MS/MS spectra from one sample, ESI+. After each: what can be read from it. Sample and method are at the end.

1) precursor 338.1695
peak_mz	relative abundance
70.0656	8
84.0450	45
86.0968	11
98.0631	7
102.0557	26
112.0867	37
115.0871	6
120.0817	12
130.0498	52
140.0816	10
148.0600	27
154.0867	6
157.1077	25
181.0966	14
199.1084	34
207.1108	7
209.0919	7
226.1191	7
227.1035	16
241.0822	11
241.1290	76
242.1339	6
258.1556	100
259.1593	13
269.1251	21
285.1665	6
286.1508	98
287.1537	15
Low-mass fragments fit 157.1077 C6H13N4O+, 148.0600 C5H10NO4+, 140.0816 C6H10N3O+, 130.0498 C5H8NO3+, 112.0867 C5H10N3+, 86.0968 C5H12N+. Elutes at 0.6 min.

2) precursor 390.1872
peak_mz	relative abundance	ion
70.0667	3
84.0452	26	C4H6NO+
86.0966	43	C5H12N+
96.0437	3
102.0555	36	C4H8NO2+
113.0692	5
129.0657	13	C5H9N2O2+
129.1023	6
130.0500	20	C5H8NO3+
141.0661	11	C6H9N2O2+
148.0602	40	C5H10NO4+
149.0630	3
152.1058	6	C9H14NO+
156.0814	3
170.1180	14	C9H16NO2+
171.1207	4
183.1147	4
187.1036	5
197.1281	71	C10H17N2O2+
198.1310	10
215.1386	100	C10H19N2O3+
216.1398	13
225.1246	8
232.1022	4
243.1362	3
244.1668	6
261.1432	15	C11H21N2O5+
284.1257	3
Tentatively Glu-Leu-Glu, CC(C)CC(NC(=O)C(N)CCC(=O)O)C(=O)NC(CCC(=O)O)C(=O)O or a related isomer (C16H27N3O8, [M+H]+). Elutes at 0.6 min.
Ranked candidates for C16H27N3O8 [M+H]+: Glu-Leu-Glu, CC(C)CC(NC(=O)C(N)CCC(=O)O)C(=O)NC(CCC(=O)O)C(=O)O (0.62); Glu-Ile-Glu, CCC(C)C(NC(=O)C(N)CCC(=O)O)C(=O)NC(CCC(=O)O)C(=O)O (0.04); none of these (0.34)

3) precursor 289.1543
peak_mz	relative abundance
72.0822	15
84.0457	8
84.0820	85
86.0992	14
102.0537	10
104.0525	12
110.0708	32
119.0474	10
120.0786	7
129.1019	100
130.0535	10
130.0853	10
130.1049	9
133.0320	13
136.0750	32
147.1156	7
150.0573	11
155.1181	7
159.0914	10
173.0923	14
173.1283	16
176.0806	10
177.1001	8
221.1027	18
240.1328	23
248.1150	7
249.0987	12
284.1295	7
Best ion formula, uncertain: C16H21N2O3+. The call may need more than this one scan. Elutes at 0.6 min.

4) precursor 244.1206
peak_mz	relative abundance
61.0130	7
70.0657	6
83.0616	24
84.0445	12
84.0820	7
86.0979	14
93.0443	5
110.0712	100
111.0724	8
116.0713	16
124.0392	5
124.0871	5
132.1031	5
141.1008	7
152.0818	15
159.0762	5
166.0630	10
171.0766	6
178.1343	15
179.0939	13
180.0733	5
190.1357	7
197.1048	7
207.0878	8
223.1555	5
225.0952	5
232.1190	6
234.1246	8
Low-mass fragments fit 152.0818 C7H10N3O+, 124.0871 C6H10N3+, 110.0712 C5H8N3+, 84.0445 C4H6NO+. Possible markers: 110.0712 (histidine immonium). Elutes at 0.6 min.

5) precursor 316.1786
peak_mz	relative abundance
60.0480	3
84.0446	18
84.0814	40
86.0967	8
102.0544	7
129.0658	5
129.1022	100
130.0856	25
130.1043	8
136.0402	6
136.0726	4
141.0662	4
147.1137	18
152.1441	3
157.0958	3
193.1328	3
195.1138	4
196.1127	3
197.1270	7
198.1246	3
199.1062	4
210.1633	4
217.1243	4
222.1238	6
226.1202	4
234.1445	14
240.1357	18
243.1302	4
Low-mass fragments fit 130.0856 C6H12NO2+, 102.0544 C4H8NO2+, 86.0967 C5H12N+, 84.0446 C4H6NO+. Possible markers: 84.0446 (glutamate or glutamine fragment). Elutes at 0.7 min.

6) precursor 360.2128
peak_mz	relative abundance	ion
69.0722	1
72.0819	22
73.0850	1
84.0457	1
86.0970	100	C5H12N+
87.0999	6
102.0548	3
129.1038	1
130.0495	7	C5H8NO3+
147.0754	2
148.0598	43	C5H10NO4+
149.0629	3
157.1638	1
185.1643	81	C10H21N2O+
186.1676	7
201.1262	1
213.1590	9	C11H21N2O2+
243.1328	2
245.1302	2
247.1293	14	C10H19N2O5+
248.1318	2
261.1434	23	C11H21N2O5+ loss of C5H9NO
262.1434	2
Tentatively Ile-Val-Glu, CCC(C)C(N)C(=O)NC(C(=O)NC(CCC(=O)O)C(=O)O)C(C)C or a related isomer (C16H29N3O6, [M+H]+). Elutes at 0.7 min.
Ranked candidates for C16H29N3O6 [M+H]+: Leu-Val-Glu, CC(C)CC(N)C(=O)NC(C(=O)NC(CCC(=O)O)C(=O)O)C(C)C (0.18); Ile-Val-Glu, CCC(C)C(N)C(=O)NC(C(=O)NC(CCC(=O)O)C(=O)O)C(C)C (0.09); Val-Leu-Glu, CC(C)CC(NC(=O)C(N)C(C)C)C(=O)NC(CCC(=O)O)C(=O)O (0.04); none of these (0.69)

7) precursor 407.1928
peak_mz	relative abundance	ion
70.0663	31
84.0447	10	C4H6NO+
101.0710	16	C4H9N2O+
115.0867	53	C5H11N2O+
116.0885	3
120.0803	3
129.0638	5
129.1030	4
136.0761	50	C8H10NO+
137.0799	4
153.1013	7	C8H13N2O+
157.0619	4
165.0547	23	C9H9O3+
182.0813	54	C9H12NO3+
183.0853	6
198.1225	42	C9H16N3O2+
199.1299	3
202.0842	4
226.1184	34	C10H16N3O3+
246.1214	6
247.1075	52	C13H15N2O3+
248.0969	8
292.1283	100	C14H18N3O4+
293.1132	51	C14H17N2O5+
294.1196	6
310.1393	17	C14H20N3O5+ loss of C5H7NO
390.1666	8	C19H24N3O6+ loss of NH3
407.1891	12	C19H27N4O6+ precursor
[M+H]+ of C19H26N4O6; probably Pro-Gln-Tyr, NC(=O)CCC(NC(=O)C1CCCN1)C(=O)NC(Cc1ccc(O)cc1)C(=O)O or a near isomer. Elutes at 0.8 min.
Ranked candidates for C19H26N4O6 [M+H]+: Pro-Gln-Tyr, NC(=O)CCC(NC(=O)C1CCCN1)C(=O)NC(Cc1ccc(O)cc1)C(=O)O (0.79); none of these (0.21)

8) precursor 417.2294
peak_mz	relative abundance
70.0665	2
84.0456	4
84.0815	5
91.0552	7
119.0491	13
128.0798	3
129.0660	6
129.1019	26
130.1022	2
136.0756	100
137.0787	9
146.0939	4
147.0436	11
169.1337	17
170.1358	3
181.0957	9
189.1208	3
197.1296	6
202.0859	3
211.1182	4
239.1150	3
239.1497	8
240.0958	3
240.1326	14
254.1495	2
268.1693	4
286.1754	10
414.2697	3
Low-mass fragments fit 169.1337 C9H17N2O+, 136.0756 C8H10NO+, 129.0660 C5H9N2O2+. Possible markers: 136.0756 (tyrosine immonium). Elutes at 0.8 min.

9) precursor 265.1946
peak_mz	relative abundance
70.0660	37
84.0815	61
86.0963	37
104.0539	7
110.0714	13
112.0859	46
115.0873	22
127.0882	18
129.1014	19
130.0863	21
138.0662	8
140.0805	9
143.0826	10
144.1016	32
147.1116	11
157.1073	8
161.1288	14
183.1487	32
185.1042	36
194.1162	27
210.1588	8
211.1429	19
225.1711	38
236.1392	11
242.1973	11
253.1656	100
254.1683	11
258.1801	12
Low-mass fragments fit 86.0963 C5H12N+. Possible markers: 86.0963 (leucine or isoleucine immonium). Elutes at 0.8 min.

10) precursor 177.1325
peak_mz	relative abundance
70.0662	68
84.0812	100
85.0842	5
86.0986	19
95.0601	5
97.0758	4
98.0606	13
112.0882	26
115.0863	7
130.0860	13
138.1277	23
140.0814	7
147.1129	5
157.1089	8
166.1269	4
Low-mass fragments fit 130.0860 C6H12NO2+, 115.0863 C5H11N2O+. Elutes at 0.8 min.

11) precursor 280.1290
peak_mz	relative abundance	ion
84.0819	6
91.0549	25	C7H7+
103.0556	18
107.0484	6	C7H7O+
110.0706	6	C5H8N3+
115.0861	7	C5H11N2O+
119.0488	11	C8H7O+
120.0810	100
121.0847	9
129.0681	6
130.0665	9
131.0478	13	C7H5N3+•
136.0755	19	C8H10NO+
144.0830	6
147.0910	10	C9H11N2+
149.1060	6
154.0638	7
157.0652	11	C11H9O+
157.1080	10
158.0659	5
166.0858	6	C9H12NO2+
172.0756	29	C11H10NO+
175.0867	60	C10H11N2O+
182.0601	32	C12H8NO+ loss of CH10N2O3
183.0629	6
200.0704	52	C12H10NO2+ loss of CH8N2O2
201.1246	7
221.0937	6
[M+H]+ of C13H17N3O4; probably asparaginyl-phenylalanine, NC(=O)CC(N)C(=O)NC(Cc1ccccc1)C(=O)O or a near isomer. Elutes at 0.9 min.
Ranked candidates for C13H17N3O4 [M+H]+: asparaginyl-phenylalanine, NC(=O)CC(N)C(=O)NC(Cc1ccccc1)C(=O)O (0.78); none of these (0.22)

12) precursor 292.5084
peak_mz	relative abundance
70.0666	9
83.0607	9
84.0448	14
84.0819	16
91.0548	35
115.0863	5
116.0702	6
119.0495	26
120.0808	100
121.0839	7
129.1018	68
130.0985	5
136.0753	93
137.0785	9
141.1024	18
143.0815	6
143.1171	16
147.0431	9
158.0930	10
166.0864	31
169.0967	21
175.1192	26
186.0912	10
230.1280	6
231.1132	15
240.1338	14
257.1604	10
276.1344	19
Low-mass fragments fit 83.0607 C4H7N2+. Elutes at 0.9 min.

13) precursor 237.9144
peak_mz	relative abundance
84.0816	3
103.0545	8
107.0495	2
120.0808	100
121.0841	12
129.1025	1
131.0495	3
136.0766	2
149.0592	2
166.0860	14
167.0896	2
No annotation. Elutes at 1.0 min.

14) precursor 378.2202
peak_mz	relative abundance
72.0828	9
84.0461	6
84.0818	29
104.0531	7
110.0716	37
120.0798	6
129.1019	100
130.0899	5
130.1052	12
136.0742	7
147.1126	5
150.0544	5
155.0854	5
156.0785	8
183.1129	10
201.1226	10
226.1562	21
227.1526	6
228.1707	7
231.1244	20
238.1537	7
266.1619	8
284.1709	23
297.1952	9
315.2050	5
Low-mass fragments fit 150.0544 C8H8NO2+, 147.1126 C6H15N2O2+, 110.0716 C5H8N3+. Possible markers: 110.0716 (histidine immonium). Elutes at 1.0 min.

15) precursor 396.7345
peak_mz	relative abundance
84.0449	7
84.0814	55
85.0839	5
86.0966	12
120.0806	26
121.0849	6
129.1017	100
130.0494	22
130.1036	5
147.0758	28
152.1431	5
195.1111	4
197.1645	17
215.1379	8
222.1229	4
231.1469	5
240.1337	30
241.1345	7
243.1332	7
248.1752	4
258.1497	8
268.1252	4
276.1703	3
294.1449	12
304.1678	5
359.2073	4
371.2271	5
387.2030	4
Low-mass fragments fit 152.1431 C10H18N+, 147.0758 C5H11N2O3+, 130.0494 C5H8NO3+, 86.0966 C5H12N+. Elutes at 1.0 min.

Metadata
Organism or sample type: Mus musculus
Instrument: impact
Sample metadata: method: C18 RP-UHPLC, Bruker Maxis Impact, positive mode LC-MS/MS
Tags: GNPS, Metabolomics, mus musculus
Repository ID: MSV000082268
